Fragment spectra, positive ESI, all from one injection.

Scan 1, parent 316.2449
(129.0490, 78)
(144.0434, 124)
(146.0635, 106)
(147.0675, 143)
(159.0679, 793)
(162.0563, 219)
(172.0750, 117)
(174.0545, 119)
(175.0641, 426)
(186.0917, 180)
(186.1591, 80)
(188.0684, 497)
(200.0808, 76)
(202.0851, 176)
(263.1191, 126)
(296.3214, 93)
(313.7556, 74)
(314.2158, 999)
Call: Reads as calcium adduct ion (CaC15H36N2O2+). This scan alone may not settle the call. RT 312 s.

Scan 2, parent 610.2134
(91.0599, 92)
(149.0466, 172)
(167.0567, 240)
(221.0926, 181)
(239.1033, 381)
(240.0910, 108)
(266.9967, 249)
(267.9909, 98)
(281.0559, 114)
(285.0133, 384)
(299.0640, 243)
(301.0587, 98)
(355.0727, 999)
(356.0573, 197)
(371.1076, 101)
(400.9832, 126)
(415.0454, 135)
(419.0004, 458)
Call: Reads as siloxane background ion. This scan alone may not settle the call. RT 499 s.

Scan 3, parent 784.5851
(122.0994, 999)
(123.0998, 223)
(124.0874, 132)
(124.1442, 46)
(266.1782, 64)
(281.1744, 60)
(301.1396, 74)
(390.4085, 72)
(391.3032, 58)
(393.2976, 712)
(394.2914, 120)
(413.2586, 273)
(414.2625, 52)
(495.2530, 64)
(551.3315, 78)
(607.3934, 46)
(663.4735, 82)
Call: Ion formula probably C44H83NO8P+. RT 420 s.

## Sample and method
Source: Pseudomonas aeruginosa
Instrument: microTOF LC
Extract: ethyl acetate/methanol
Genotype: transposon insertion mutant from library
Strain: PA14
Title: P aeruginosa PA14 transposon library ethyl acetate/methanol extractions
Tags: proteomics
